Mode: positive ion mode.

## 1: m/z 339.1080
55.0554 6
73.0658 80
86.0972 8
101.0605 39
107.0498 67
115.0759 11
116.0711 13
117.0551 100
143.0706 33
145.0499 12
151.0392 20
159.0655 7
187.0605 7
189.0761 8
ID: Small ions: 117.0551 C5H9O3+, 116.0711 C5H10NO2+, 115.0759 C6H11O2+, 107.0498 C7H7O+, 101.0605 C5H9O2+, 86.0972 C5H12N+. Observed at 3.4 min.

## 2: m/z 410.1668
73.0659 42 C4H9O+
79.0221 19
90.0923 11
101.0604 38 C5H9O2+
115.0759 37 C6H11O2+
117.0551 24 C5H9O3+
127.0394 11 C6H7O3+
143.0707 100
145.0500 32 C6H9O4+
150.9516 10
187.0605 34 C8H11O5+
197.0291 13 C5H9O8+
211.1449 16
215.1181 10
ID: Ion formula probably C16H28NO11+. Estimated probability 0.65. Observed at 3.4 min.

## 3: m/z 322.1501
73.0659 26 C4H9O+
101.0605 18 C5H9O2+
105.0376 18
114.0554 28
115.0758 20 C6H11O2+
117.0551 13 C5H9O3+
120.0812 12
129.0552 11 C6H9O3+
143.0707 100
145.0499 17 C6H9O4+
174.0917 9 C11H12NO+
183.0657 19
187.0605 14 C8H11O5+
203.0491 13
ID: Ion formula probably C13H24NO8+. Estimated probability 0.67. Observed at 3.4 min.

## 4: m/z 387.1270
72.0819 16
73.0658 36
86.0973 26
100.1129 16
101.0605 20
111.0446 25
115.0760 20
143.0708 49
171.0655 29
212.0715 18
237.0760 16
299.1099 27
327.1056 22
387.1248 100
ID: Small ions: 115.0760 C6H11O2+, 111.0446 C6H7O2+, 101.0605 C5H9O2+, 100.1129 C6H14N+, 86.0973 C5H12N+. Possible markers: 86.0973 (leucine or isoleucine immonium). Observed at 3.4 min.

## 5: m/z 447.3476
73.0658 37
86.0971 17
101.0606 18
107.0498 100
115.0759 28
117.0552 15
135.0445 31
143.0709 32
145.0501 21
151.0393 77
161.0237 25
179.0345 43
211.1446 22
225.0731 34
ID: Small ions: 145.0501 C6H9O4+, 117.0552 C5H9O3+, 115.0759 C6H11O2+, 107.0498 C7H7O+, 101.0606 C5H9O2+, 86.0971 C5H12N+. Possible markers: 86.0971 (leucine or isoleucine immonium). Observed at 3.4 min.

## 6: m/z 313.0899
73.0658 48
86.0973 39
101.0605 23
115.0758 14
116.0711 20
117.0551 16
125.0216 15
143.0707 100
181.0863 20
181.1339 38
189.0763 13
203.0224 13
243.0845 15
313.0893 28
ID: Small ions: 117.0551 C5H9O3+, 116.0711 C5H10NO2+, 115.0758 C6H11O2+, 101.0605 C5H9O2+, 86.0973 C5H12N+. Possible markers: 86.0973 (leucine or isoleucine immonium). Observed at 3.4 min.

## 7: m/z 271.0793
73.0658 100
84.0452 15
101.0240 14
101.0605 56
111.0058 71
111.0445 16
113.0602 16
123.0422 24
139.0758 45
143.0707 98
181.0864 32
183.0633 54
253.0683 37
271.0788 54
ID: Small ions: 113.0602 C6H9O2+, 111.0445 C6H7O2+, 101.0605 C5H9O2+, 101.0240 C4H5O3+, 84.0452 C4H6NO+. Observed at 3.4 min.

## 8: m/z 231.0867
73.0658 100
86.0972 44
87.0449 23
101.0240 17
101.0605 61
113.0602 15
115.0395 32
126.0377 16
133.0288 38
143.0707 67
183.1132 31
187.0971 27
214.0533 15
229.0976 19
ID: Neutral losses: CO2 to 187.0971. Small ions: 115.0395 C5H7O3+, 113.0602 C6H9O2+, 101.0605 C5H9O2+, 101.0240 C4H5O3+, 87.0449 C4H7O2+. Observed at 3.4 min.

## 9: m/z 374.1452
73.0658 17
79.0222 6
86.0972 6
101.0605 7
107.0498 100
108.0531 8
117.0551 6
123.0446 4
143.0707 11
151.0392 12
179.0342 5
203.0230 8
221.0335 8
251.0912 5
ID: Small ions: 117.0551 C5H9O3+, 107.0498 C7H7O+, 101.0605 C5H9O2+, 86.0972 C5H12N+. Formula candidates: C13H26N3NaO6P+ 0.32. Observed at 3.4 min.

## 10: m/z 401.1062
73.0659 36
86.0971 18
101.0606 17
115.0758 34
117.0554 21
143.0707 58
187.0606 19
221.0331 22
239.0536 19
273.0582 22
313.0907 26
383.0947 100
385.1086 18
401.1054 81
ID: Neutral losses: C6H10O5 to 239.0536. Small ions: 117.0554 C5H9O3+, 115.0758 C6H11O2+, 101.0606 C5H9O2+, 86.0971 C5H12N+. Possible markers: 86.0971 (leucine or isoleucine immonium). Observed at 3.4 min.

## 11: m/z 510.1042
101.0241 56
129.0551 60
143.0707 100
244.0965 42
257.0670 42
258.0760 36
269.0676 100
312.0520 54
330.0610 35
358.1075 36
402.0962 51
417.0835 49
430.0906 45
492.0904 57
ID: Small ions: 129.0551 C6H9O3+, 101.0241 C4H5O3+. Observed at 3.4 min.

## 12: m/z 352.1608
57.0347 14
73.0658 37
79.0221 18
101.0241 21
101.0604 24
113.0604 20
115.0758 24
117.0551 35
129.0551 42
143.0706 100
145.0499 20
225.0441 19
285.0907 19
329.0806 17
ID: Small ions: 129.0551 C6H9O3+, 117.0551 C5H9O3+, 115.0758 C6H11O2+, 113.0604 C6H9O2+, 101.0604 C5H9O2+, 101.0241 C4H5O3+. Observed at 3.4 min.

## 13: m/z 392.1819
57.0710 7 C4H9+
71.0866 14 C5H11+
86.0973 40 C5H12N+
132.1024 8 C6H14NO2+
143.0707 11
149.0236 100 C8H5O3+
150.0270 10
167.0340 9 C8H7O4+
173.9978 6
191.0821 15 C10H11N2O2+
219.0766 11 C11H11N2O3+
261.0872 49 C13H13N2O4+
262.0903 8
264.0291 6
ID: Likely formula C19H25N3O6 ([M+H]+, ion C19H26N3O6+). Estimated probability 0.86. Observed at 3.4 min.

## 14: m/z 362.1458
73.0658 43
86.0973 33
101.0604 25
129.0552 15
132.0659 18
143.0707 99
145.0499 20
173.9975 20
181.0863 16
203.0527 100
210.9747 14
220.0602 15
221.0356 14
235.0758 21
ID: Small ions: 132.0659 C5H10NO3+, 129.0552 C6H9O3+, 101.0604 C5H9O2+, 86.0973 C5H12N+. Possible markers: 86.0973 (leucine or isoleucine immonium). Observed at 3.4 min.

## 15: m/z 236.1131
56.9659 13
73.0658 44 C4H9O+
85.0657 16 C5H9O+
101.0605 56 C5H9O2+
107.0498 54 C7H7O+
111.0445 13 C6H7O2+
113.0602 100 C6H9O2+
120.0813 11
129.0551 53 C6H9O3+
131.0707 12 C6H11O3+
143.0707 17
171.0658 12 C8H11O4+ loss of CH7NO2
201.0761 34 C9H13O5+ loss of H2O + NH3
233.0335 19
ID: Likely formula C9H14O6 ([M+NH4]+, ion C9H18NO6+). Estimated probability 0.78. Observed at 3.5 min.

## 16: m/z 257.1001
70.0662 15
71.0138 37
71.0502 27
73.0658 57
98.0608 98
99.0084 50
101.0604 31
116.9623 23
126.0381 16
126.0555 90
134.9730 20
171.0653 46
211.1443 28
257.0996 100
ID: Small ions: 126.0555 C6H8NO2+, 101.0604 C5H9O2+, 98.0608 C5H8NO+. Observed at 3.5 min.

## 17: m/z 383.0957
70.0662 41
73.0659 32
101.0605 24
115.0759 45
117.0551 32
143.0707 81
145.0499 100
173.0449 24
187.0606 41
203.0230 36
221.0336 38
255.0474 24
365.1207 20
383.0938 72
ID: Small ions: 117.0551 C5H9O3+, 115.0759 C6H11O2+, 101.0605 C5H9O2+. Formula candidates: C11H20N4O9P+ 0.21. Observed at 3.5 min.

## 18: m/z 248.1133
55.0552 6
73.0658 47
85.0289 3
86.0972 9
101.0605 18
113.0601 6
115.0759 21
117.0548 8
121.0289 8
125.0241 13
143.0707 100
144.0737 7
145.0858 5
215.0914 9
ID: Small ions: 117.0548 C5H9O3+, 115.0759 C6H11O2+, 113.0601 C6H9O2+, 101.0605 C5H9O2+, 86.0972 C5H12N+. Observed at 3.5 min.

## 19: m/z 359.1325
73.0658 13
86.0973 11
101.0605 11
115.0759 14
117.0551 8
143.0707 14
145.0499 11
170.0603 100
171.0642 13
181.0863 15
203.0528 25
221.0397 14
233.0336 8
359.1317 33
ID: Small ions: 117.0551 C5H9O3+, 115.0759 C6H11O2+, 101.0605 C5H9O2+, 86.0973 C5H12N+. Observed at 3.5 min.

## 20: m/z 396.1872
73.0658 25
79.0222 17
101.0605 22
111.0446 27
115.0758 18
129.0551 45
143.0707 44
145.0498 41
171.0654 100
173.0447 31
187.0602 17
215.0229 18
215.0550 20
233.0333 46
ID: Small ions: 129.0551 C6H9O3+, 115.0758 C6H11O2+, 111.0446 C6H7O2+, 101.0605 C5H9O2+. Observed at 3.5 min.

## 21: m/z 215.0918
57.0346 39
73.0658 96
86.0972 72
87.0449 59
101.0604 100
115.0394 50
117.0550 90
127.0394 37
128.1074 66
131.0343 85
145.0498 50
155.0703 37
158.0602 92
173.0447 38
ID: Neutral losses: C3H6 to 173.0447, C2H4O2 to 155.0703. Small ions: 127.0394 C6H7O3+, 117.0550 C5H9O3+, 115.0394 C5H7O3+, 101.0604 C5H9O2+, 87.0449 C4H7O2+. Observed at 3.5 min.

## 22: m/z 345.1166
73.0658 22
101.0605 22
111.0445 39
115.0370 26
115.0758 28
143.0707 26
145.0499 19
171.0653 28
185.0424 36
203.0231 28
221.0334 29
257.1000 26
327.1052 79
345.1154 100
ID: Small ions: 115.0758 C6H11O2+, 111.0445 C6H7O2+, 101.0605 C5H9O2+. Observed at 3.5 min.

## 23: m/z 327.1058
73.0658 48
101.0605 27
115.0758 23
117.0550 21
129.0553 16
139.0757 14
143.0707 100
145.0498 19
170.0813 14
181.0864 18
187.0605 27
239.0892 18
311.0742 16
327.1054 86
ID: Small ions: 129.0553 C6H9O3+, 117.0550 C5H9O3+, 115.0758 C6H11O2+, 101.0605 C5H9O2+. Observed at 3.5 min.

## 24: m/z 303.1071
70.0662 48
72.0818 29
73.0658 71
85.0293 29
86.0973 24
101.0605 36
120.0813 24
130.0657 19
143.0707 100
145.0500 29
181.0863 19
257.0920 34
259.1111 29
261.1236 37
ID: Small ions: 120.0813 C8H10N+, 101.0605 C5H9O2+, 86.0973 C5H12N+, 85.0293 C4H5O2+. Possible markers: 120.0813 (phenylalanine immonium), 86.0973 (leucine or isoleucine immonium). Observed at 3.5 min.

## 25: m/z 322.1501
73.0658 18 C4H9O+
99.0447 3
101.0605 8 C5H9O2+
115.0758 22 C6H11O2+
117.0551 10 C5H9O3+
129.0551 9 C6H9O3+
143.0707 100
144.0742 6
145.0498 14 C6H9O4+
158.0603 6 C10H8NO+
162.0554 4
183.0655 11
187.0605 12 C8H11O5+
201.0760 4 C9H13O5+
ID: Ion formula probably C13H24NO8+. Estimated probability 0.67. Observed at 3.5 min.

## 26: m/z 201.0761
57.0346 15 C3H5O+
59.0503 9 C3H7O+
71.0502 10 C4H7O+
73.0658 64 C4H9O+
85.0292 9 C4H5O2+
85.0656 14 C5H9O+
99.0448 9 C5H7O2+
101.0241 24 C4H5O3+
101.0605 100 C5H9O2+
109.0290 8 C6H5O2+ loss of C3H8O3
113.0602 23 C6H9O2+ loss of C3H4O3
129.0551 16 C6H9O3+ loss of C3H4O2
139.0757 20 C8H11O2+ loss of CH2O3
201.0762 9 precursor
ID: Ion formula probably C9H13O5+. Estimated probability 0.82. Observed at 3.5 min.

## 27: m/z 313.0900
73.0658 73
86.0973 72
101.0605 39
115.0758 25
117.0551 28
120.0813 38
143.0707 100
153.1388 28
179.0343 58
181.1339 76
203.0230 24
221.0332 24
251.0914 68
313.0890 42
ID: Small ions: 120.0813 C8H10N+, 117.0551 C5H9O3+, 115.0758 C6H11O2+, 101.0605 C5H9O2+, 86.0973 C5H12N+. Possible markers: 120.0813 (phenylalanine immonium), 86.0973 (leucine or isoleucine immonium). Observed at 3.6 min.

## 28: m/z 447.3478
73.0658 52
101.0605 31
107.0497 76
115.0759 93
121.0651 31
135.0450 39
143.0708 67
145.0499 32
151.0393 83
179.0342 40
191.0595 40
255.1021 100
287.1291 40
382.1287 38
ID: Small ions: 121.0651 C8H9O+, 115.0759 C6H11O2+, 107.0497 C7H7O+, 101.0605 C5H9O2+. Observed at 3.6 min.

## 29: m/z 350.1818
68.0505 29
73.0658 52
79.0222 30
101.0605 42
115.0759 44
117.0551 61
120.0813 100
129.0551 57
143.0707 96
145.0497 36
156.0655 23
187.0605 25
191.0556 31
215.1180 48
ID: Small ions: 129.0551 C6H9O3+, 120.0813 C8H10N+, 117.0551 C5H9O3+, 115.0759 C6H11O2+, 101.0605 C5H9O2+. Possible markers: 120.0813 (phenylalanine immonium). Observed at 3.6 min.

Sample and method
Sample origin: Fusarium fujikuroi
MS platform: Q Exactive
Treatment: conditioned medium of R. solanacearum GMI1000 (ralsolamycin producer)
Material: culture extract
Medium: high-nitrogen ICI medium (60 mM NH4NO3)
Project: Fusarium
